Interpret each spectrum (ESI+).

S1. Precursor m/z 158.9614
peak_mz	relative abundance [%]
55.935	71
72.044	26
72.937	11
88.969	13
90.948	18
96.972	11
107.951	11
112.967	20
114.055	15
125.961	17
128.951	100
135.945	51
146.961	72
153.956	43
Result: Reads as inorganic or metal-containing ion. RT = 1.9 min

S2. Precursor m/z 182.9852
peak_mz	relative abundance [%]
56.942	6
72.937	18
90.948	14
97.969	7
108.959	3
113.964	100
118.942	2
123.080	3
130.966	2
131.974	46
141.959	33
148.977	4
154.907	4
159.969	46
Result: Reads as inorganic or metal-containing ion. RT = 2.0 min

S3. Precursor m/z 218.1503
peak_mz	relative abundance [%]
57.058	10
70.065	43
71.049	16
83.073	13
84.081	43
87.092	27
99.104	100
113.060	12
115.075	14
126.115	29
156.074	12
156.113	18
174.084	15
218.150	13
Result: Tentative composition C9H20N3O3+. RT = 2.0 min.
Annotated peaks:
  218.150: precursor
  156.113: C7H14N3O+ loss of C2H6O2
  115.075: C6H11O2+
  113.060: C6H9O2+
  87.092: C4H11N2+
  84.081: C5H10N+
  71.049: C4H7O+
  70.065: C4H8N+

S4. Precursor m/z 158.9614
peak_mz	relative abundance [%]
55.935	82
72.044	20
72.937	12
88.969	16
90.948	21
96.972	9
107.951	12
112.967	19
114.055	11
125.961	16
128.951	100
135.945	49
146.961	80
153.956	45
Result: Reads as inorganic or metal-containing ion. RT = 2.0 min

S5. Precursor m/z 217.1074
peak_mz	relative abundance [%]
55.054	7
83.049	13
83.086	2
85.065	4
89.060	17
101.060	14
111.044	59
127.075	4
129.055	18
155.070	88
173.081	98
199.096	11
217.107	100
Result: [M+H]+ of C10H16O5; a weak lead is Lactone G (AA-DEG), O=C1CCCCC(=O)OCCOCCO1 or something close to it. RT = 2.0 min.
Annotated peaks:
  217.107: precursor
  199.096: C10H15O4+ loss of H2O
  173.081: C8H13O4+ loss of C2H4O
  155.070: C8H11O3+ loss of C2H6O2
  129.055: C6H9O3+ loss of C4H8O2
  127.075: C7H11O2+ loss of C3H6O3
  111.044: C6H7O2+
  101.060: C5H9O2+
  89.060: C4H9O2+
  83.049: C5H7O+
  55.054: C4H7+
Ranked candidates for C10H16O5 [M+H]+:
  Lactone G (AA-DEG), O=C1CCCCC(=O)OCCOCCO1, p=31%
  none of these, p=69%

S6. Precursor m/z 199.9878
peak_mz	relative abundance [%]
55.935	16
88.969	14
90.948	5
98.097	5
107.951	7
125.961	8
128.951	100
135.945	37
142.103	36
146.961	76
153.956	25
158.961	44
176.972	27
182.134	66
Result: Reads as inorganic or metal-containing ion. RT = 2.0 min

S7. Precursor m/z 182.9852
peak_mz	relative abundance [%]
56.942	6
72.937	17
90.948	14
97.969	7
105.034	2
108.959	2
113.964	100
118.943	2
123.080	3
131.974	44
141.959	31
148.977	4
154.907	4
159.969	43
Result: Reads as inorganic or metal-containing ion. RT = 2.1 min

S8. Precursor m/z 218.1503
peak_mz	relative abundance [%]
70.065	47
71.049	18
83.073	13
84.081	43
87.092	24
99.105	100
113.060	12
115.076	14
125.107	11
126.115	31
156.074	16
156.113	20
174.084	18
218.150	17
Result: Tentative composition C9H20N3O3+. RT = 2.1 min.
Annotated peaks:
  218.150: precursor
  156.113: C7H14N3O+ loss of C2H6O2
  125.107: C7H13N2+ loss of C2H7NO3
  115.076: C6H11O2+
  113.060: C6H9O2+
  87.092: C4H11N2+
  84.081: C5H10N+
  71.049: C4H7O+
  70.065: C4H8N+

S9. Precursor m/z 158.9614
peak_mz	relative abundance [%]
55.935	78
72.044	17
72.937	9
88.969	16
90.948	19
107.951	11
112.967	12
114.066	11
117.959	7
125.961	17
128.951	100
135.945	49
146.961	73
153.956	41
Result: Reads as inorganic or metal-containing ion. RT = 2.1 min

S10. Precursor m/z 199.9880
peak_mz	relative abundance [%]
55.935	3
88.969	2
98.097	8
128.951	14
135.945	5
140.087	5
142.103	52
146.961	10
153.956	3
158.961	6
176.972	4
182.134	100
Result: Reads as inorganic or metal-containing ion. RT = 2.1 min

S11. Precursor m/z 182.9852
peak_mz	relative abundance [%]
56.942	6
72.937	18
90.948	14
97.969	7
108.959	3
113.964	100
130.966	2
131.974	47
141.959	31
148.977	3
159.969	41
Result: Reads as inorganic or metal-containing ion. RT = 2.2 min

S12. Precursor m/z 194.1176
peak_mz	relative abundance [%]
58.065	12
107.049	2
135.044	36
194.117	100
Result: [M]+ of C11H16NO2; a weak lead is (4-carboxyphenyl)methyl-trimethylazanium, C[N+](C)(C)Cc1ccc(C(=O)O)cc1 or something close to it. RT = 2.2 min.
Annotated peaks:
  194.117: precursor
  135.044: C8H7O2+ loss of C3H9N
  107.049: C7H7O+ loss of C4H9NO
  58.065: C3H8N+
Ranked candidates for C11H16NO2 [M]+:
  (4-carboxyphenyl)methyl-trimethylazanium, C[N+](C)(C)Cc1ccc(C(=O)O)cc1, p=35%
  (3-carboxyphenyl)methyl-trimethylazanium, C[N+](C)(C)Cc1cccc(C(=O)O)c1, p=6%
  none of these, p=59%

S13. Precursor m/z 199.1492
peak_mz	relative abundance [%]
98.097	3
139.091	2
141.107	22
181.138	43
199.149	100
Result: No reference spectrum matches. Formula: undetermined. Neutral losses: H2O to 181.138. RT = 2.2 min

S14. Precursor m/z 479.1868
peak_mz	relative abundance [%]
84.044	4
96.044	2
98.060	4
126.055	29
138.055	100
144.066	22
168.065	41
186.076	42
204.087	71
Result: [M+H-H2O]+ of C19H32N2O13; probably (NAG)(NAM)-None, CC(=O)NC1C(OC2C(CO)OC(O)C(NC(C)=O)C2OC(C)C(=O)O)OC(CO)C(O)C1O or a near isomer. Likely class: Organooxygen compounds. RT = 2.2 min.
Annotated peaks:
  204.087: C8H14NO5+
  186.076: C8H12NO4+
  168.065: C8H10NO3+
  144.066: C6H10NO3+
  138.055: C7H8NO2+
  126.055: C6H8NO2+
  98.060: C5H8NO+
Ranked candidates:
  (NAG)(NAM)-None, CC(=O)NC1C(OC2C(CO)OC(O)C(NC(C)=O)C2OC(C)C(=O)O)OC(CO)C(O)C1O as [M+H-H2O]+, p=48%
  (NAG)(anNAM)-None, CC(=O)NC1C(OC2C3COC(O3)C(NC(C)=O)C2OC(C)C(=O)O)OC(CO)C(O)C1O as [M+H]+, p=7%
  beta-MurNAc-(1->4)-GlcpNAc, CC(=O)NC1C(O)OC(CO)C(OC2OC(CO)C(O)C(OC(C)C(=O)O)C2NC(C)=O)C1O as [M+H-H2O]+, p=7%
  CC(=O)NC1C(OC(=O)C(C)OC2C(O)C(CO)OC(O)C2NC(C)=O)OC(CO)C(O)C1O as [M+H-H2O]+, p=3%
  none of these, p=35%

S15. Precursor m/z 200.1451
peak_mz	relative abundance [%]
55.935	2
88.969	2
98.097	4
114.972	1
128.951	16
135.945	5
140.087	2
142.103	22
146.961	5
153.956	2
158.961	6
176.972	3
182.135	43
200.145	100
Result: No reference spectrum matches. Formula: undetermined. Neutral losses: H2O to 182.135. Small ions: 98.097 C6H12N+. RT = 2.2 min

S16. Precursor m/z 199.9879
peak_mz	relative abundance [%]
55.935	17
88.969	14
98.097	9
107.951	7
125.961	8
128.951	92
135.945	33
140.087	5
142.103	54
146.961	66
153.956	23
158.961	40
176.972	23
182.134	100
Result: Reads as inorganic or metal-containing ion. RT = 2.2 min

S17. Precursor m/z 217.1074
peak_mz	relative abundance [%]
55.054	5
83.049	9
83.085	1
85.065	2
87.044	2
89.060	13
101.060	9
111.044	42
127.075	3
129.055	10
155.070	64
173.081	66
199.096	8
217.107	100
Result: [M+H]+ of C10H16O5; a weak lead is Lactone G (AA-DEG), O=C1CCCCC(=O)OCCOCCO1 or something close to it. RT = 2.3 min.
Annotated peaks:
  217.107: precursor
  199.096: C10H15O4+ loss of H2O
  173.081: C8H13O4+ loss of C2H4O
  155.070: C8H11O3+ loss of C2H6O2
  129.055: C6H9O3+ loss of C4H8O2
  111.044: C6H7O2+
  101.060: C5H9O2+
  89.060: C4H9O2+
  83.049: C5H7O+
  55.054: C4H7+
Ranked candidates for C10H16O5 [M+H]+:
  Lactone G (AA-DEG), O=C1CCCCC(=O)OCCOCCO1, p=31%
  none of these, p=69%

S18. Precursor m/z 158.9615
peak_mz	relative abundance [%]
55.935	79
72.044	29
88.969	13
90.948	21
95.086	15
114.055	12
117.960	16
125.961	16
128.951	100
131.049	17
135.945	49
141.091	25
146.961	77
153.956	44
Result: Reads as inorganic or metal-containing ion. RT = 2.3 min

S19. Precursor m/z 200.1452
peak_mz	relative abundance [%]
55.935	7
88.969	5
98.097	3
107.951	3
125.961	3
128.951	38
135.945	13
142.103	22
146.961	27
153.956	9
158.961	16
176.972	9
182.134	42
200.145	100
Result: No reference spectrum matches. Formula: undetermined. Neutral losses: H2O to 182.134. Small ions: 98.097 C6H12N+. RT = 2.3 min

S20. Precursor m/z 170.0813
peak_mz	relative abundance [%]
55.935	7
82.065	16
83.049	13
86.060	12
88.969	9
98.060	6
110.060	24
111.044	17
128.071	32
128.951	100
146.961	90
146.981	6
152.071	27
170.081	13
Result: Ion formula C8H12NO3+; adduct and structure open. Some main peaks are unassigned, so the spectrum may be mixed. RT = 2.3 min

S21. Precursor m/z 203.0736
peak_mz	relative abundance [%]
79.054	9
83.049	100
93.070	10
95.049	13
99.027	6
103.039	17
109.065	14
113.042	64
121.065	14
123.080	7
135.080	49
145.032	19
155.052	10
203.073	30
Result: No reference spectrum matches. Formula candidates: C9H15O3S+, score 0.89. Under C9H15O3S+: peaks explained: 155.052 C8H11OS+, 145.032 C6H9O2S+, 135.080 C9H11O+, 123.080 C8H11O+, 121.065 C8H9O+, 113.042 C6H9S+, 109.065 C7H9O+, 103.039 C4H7O3+, 99.027 C5H7S+, 95.049 C6H7O+, 93.070 C7H9+, 83.049 C5H7O+, 79.054 C6H7+. RT = 2.3 min

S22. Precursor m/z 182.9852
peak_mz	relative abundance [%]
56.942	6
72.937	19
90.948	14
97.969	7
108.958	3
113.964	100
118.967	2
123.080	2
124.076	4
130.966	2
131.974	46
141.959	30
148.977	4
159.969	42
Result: Reads as inorganic or metal-containing ion. RT = 2.4 min

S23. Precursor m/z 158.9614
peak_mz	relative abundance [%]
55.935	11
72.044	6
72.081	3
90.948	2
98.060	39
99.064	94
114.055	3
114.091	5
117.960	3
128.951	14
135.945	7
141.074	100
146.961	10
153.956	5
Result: Probably not a sample metabolite as such: iron adduct ion, FeC3H5NO3+. RT = 2.4 min

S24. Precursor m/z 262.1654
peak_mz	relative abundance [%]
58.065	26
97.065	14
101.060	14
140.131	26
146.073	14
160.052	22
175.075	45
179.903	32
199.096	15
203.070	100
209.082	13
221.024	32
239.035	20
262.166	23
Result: Tentative composition C12H24NO5+. This scan alone may not settle the call. Some main peaks are unassigned, so the spectrum may be mixed. RT = 2.4 min

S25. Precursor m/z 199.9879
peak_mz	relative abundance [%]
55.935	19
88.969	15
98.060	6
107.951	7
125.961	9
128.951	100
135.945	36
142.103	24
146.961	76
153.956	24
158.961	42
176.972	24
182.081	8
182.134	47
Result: Reads as inorganic or metal-containing ion. RT = 2.4 min

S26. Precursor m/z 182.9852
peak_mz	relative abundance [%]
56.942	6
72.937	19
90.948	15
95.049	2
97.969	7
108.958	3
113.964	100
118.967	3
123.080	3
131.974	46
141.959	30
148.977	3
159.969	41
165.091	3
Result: Reads as inorganic or metal-containing ion. RT = 2.5 min

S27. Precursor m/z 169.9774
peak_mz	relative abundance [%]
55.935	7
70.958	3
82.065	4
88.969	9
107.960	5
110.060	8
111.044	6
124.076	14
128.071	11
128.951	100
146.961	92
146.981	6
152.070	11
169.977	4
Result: Reads as inorganic or metal-containing ion. RT = 2.5 min

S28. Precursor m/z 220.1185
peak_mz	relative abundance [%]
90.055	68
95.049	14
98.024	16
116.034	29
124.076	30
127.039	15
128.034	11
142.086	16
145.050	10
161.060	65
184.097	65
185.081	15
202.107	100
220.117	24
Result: [M+H]+ of C9H17NO5; probably pantothenic acid, CC(C)(CO)C(O)C(=O)NCCC(=O)O or a near isomer. RT = 2.5 min.
Annotated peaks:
  220.117: precursor
  202.107: C9H16NO4+ loss of H2O
  185.081: C9H13O4+ loss of H2O + NH3
  184.097: C9H14NO3+ loss of 2 H2O
  145.050: C6H9O4+ loss of C3H9NO
  142.086: C7H12NO2+ loss of C2H6O3
  127.039: C6H7O3+ loss of C3H11NO2
  124.076: C7H10NO+ loss of C2H8O4
  116.034: C4H6NO3+
  98.024: C4H4NO2+
  95.049: C6H7O+
  90.055: C3H8NO2+
Ranked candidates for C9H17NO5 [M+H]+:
  pantothenic acid, CC(C)(CO)C(O)C(=O)NCCC(=O)O, p=47%
  none of these, p=53%

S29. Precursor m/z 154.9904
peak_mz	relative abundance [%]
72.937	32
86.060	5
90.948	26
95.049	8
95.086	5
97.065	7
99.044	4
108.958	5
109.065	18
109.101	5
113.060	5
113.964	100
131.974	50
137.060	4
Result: Reads as inorganic or metal-containing ion. RT = 2.5 min

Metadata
Source given for the study: Cyanobacteria
Mass spectrometer: Q Exactive
Preparation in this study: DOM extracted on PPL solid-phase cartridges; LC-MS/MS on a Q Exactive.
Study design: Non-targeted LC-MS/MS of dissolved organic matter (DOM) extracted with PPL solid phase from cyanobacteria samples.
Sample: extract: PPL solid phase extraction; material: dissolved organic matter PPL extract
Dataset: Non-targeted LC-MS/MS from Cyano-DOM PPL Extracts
